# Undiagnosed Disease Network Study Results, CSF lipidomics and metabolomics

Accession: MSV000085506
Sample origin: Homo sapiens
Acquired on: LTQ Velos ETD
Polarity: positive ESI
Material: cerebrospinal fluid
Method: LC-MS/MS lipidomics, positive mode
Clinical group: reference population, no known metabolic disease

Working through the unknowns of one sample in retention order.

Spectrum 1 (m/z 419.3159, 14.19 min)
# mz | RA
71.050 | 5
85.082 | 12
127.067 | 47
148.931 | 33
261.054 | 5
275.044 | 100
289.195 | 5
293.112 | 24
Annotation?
The ion is C26H43O4+. A better scan would help confirm this. Much of the strong signal is not assigned to this ion.

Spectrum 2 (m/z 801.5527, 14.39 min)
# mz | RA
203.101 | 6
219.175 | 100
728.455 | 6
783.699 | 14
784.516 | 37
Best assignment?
[M+NH4]+ of C48H69N3O6; best candidate, uncertain: Irganox 3114, CC(C)(C)c1cc(Cn2c(=O)n(Cc3cc(C(C)(C)C)c(O)c(C(C)(C)C)c3)c(=O)n(Cc3cc(C(C)(C)C)c(O)c(C(C)(C)C)c3)c2=O)cc(C(C)(C)C)c1O. A better scan would help confirm this. (p = 0.56).
Structure candidates for C48H69N3O6 [M+NH4]+, most likely first: Irganox 3114, CC(C)(C)c1cc(Cn2c(=O)n(Cc3cc(C(C)(C)C)c(O)c(C(C)(C)C)c3)c(=O)n(Cc3cc(C(C)(C)C)c(O)c(C(C)(C)C)c3)c2=O)cc(C(C)(C)C)c1O: 0.56 | other: 0.44
Fragment ions: 219.175 = C15H23O+

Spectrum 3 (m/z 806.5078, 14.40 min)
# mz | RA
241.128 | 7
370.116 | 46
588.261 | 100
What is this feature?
Tentative composition C48H69N3NaO6+. A better scan would help confirm this.

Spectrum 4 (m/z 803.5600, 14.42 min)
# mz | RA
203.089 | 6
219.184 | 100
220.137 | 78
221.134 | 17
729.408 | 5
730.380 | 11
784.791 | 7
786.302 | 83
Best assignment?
Tentative composition C48H73N4O6+. What was isolated is the M+2 isotope of that ion.

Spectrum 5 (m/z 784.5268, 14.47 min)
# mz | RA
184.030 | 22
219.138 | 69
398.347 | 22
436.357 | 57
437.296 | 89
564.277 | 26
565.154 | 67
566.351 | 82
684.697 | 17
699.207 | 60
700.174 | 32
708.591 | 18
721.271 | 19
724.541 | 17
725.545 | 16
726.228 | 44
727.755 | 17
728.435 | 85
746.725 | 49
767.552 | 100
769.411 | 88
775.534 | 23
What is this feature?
Tentative composition C48H70N3O6+. Another ion of the same compound would help confirm this. Much of the strong signal is not assigned to this ion.

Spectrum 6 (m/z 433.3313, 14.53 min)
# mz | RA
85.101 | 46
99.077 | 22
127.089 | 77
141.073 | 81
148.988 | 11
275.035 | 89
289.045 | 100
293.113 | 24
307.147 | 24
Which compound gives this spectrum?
Tentative composition C27H45O4+. A better scan would help confirm this. Much of the strong signal is not assigned to this ion.

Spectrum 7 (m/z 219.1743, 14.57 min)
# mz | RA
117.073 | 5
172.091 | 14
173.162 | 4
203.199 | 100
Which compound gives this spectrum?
Tentative composition C15H23O+. A better scan would help confirm this. Much of the strong signal is not assigned to this ion.

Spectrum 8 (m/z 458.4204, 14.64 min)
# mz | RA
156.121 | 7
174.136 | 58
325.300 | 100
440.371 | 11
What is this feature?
Tentative composition C27H56NO4+. A better scan would help confirm this. (p = 0.69)

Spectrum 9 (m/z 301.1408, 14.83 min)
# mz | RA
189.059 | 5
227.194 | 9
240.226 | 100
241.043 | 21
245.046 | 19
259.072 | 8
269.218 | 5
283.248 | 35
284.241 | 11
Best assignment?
The ion is C16H22NaO4+. Another ion of the same compound would help confirm this.

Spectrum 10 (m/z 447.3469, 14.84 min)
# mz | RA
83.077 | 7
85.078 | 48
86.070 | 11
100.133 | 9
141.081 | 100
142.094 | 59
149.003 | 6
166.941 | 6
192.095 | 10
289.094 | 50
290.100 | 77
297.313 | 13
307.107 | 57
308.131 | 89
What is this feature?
Tentative composition C28H47O4+. A better scan would help confirm this. Much of the strong signal is not assigned to this ion.

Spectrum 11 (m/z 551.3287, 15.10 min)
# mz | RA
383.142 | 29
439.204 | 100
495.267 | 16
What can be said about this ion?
[M+H]+ of C34H47O4P; best candidate, uncertain: bis(2,4-ditert-butylphenyl) phenyl phosphate, CC(C)(C)c1ccc(OP(=O)(Oc2ccccc2)Oc2ccc(C(C)(C)C)cc2C(C)(C)C)c(C(C)(C)C)c1. (p = 0.55).
Structure candidates for C34H47O4P [M+H]+, most likely first: bis(2,4-ditert-butylphenyl) phenyl phosphate, CC(C)(C)c1ccc(OP(=O)(Oc2ccccc2)Oc2ccc(C(C)(C)C)cc2C(C)(C)C)c(C(C)(C)C)c1: 0.55 | other: 0.45
Fragment ions: 495.267 = C30H40O4P+ (loss of C4H8) | 439.204 = C26H32O4P+ | 383.142 = C22H24O4P+

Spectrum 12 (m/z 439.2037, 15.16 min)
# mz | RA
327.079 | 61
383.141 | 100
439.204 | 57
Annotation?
Likely formula C26H31O4P ([M+H]+, ion C26H32O4P+). (p = 0.78).
Structure candidates for C26H31O4P [M+H]+, most likely first: bis(4-tert-butylphenyl) phenyl phosphate, CC(C)(C)c1ccc(OP(=O)(Oc2ccccc2)Oc2ccc(C(C)(C)C)cc2)cc1: 0.30 | bis(2-tert-butylphenyl) phenyl phosphate, CC(C)(C)c1ccccc1OP(=O)(Oc1ccccc1)Oc1ccccc1C(C)(C)C: 0.12 | (2,4-ditert-butylphenyl) diphenyl phosphate, CC(C)(C)c1ccc(OP(=O)(Oc2ccccc2)Oc2ccccc2)c(C(C)(C)C)c1: 0.03 | other: 0.55
Fragment ions: 439.204 = C26H32O4P+ (precursor) | 383.141 = C22H24O4P+ (loss of C4H8) | 327.079 = C18H16O4P+

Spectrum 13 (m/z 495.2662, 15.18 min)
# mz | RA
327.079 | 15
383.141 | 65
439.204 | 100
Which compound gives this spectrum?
[M+H]+ of C30H39O4P; best candidate, uncertain: tris(4-tert-butylphenyl) phosphate, CC(C)(C)c1ccc(OP(=O)(Oc2ccc(C(C)(C)C)cc2)Oc2ccc(C(C)(C)C)cc2)cc1. (p = 0.53).
Structure candidates for C30H39O4P [M+H]+, most likely first: tris(4-tert-butylphenyl) phosphate, CC(C)(C)c1ccc(OP(=O)(Oc2ccc(C(C)(C)C)cc2)Oc2ccc(C(C)(C)C)cc2)cc1: 0.53 | Tris(tert-butylphenyl) phosphate, CC(C)(C)c1ccccc1OP(=O)(Oc1ccccc1C(C)(C)C)Oc1ccccc1C(C)(C)C: 0.09 | tris[4-(2-methylpropyl)phenyl] phosphate, CC(C)Cc1ccc(OP(=O)(Oc2ccc(CC(C)C)cc2)Oc2ccc(CC(C)C)cc2)cc1: 0.06 | other: 0.32
Fragment ions: 439.204 = C26H32O4P+ (loss of C4H8) | 383.141 = C22H24O4P+ | 327.079 = C18H16O4P+

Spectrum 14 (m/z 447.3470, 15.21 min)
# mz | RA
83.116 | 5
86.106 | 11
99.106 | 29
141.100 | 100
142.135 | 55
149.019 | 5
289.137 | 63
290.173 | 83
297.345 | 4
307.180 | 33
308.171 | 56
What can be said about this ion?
Tentative composition C28H47O4+. A better scan would help confirm this. Much of the strong signal is not assigned to this ion.

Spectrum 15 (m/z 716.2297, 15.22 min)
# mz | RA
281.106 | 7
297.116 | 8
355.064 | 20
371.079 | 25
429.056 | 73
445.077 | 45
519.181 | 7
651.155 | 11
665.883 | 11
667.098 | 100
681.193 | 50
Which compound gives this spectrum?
Likely siloxane background ion. A better scan would help confirm this. (p = 0.93)

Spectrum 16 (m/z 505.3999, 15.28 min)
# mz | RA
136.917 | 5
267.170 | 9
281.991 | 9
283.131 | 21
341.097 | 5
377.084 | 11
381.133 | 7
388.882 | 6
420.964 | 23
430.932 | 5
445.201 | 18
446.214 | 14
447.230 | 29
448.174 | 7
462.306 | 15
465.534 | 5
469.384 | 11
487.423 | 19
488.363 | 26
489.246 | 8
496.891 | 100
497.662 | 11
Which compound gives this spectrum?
Tentative composition C30H53N2O4+. A better scan would help confirm this. Much of the strong signal is not assigned to this ion.

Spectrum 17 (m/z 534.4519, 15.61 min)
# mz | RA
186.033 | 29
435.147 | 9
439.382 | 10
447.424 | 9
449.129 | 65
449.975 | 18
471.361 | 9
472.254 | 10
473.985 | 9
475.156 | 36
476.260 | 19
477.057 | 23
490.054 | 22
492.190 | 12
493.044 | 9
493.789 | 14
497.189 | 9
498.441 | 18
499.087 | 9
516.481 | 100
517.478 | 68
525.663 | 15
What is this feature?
Tentative composition C33H60NO4+. A better scan would help confirm this. Much of the strong signal is not assigned to this ion.

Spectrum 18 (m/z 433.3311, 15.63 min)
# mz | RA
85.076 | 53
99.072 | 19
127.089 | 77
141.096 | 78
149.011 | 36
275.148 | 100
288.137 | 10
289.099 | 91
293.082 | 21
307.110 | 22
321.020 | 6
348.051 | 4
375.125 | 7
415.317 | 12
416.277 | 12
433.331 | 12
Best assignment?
Tentative composition C27H45O4+. A better scan would help confirm this. Much of the strong signal is not assigned to this ion.

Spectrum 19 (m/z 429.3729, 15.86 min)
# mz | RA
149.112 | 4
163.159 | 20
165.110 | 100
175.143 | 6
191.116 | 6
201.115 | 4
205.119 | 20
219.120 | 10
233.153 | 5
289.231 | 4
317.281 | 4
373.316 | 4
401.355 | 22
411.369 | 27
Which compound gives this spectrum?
Tentative composition C29H49O2+. Much of the strong signal is not assigned to this ion.

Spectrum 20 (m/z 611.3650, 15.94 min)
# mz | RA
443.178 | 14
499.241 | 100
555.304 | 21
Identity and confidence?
Tentative composition C40H52O3P+. Class: Benzene and substituted derivatives. (p = 0.66).
Structure candidates for C40H51O3P [M+H]+, most likely first: CC(C)(C)c1ccc(OP(Oc2ccc(-c3ccccc3)cc2)Oc2ccc(C(C)(C)C)cc2C(C)(C)C)c(C(C)(C)C)c1 (in silico): 0.10 | other: 0.90
Fragment ions: 555.304 = C36H44O3P+ (loss of C4H8) | 499.241 = C32H36O3P+ | 443.178 = C28H28O3P+

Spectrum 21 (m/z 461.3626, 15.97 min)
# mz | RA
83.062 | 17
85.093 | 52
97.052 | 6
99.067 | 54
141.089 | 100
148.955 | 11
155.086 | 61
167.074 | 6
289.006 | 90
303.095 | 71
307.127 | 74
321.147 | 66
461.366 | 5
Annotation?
The ion is C29H49O4+. A better scan would help confirm this. Much of the strong signal is not assigned to this ion.

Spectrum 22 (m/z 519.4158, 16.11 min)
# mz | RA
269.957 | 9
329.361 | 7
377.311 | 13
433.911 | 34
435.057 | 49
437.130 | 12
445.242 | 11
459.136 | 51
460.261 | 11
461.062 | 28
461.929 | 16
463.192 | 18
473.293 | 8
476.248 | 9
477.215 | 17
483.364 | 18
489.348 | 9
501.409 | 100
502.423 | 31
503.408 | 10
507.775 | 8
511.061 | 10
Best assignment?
Tentative composition C31H55N2O4+. A better scan would help confirm this.
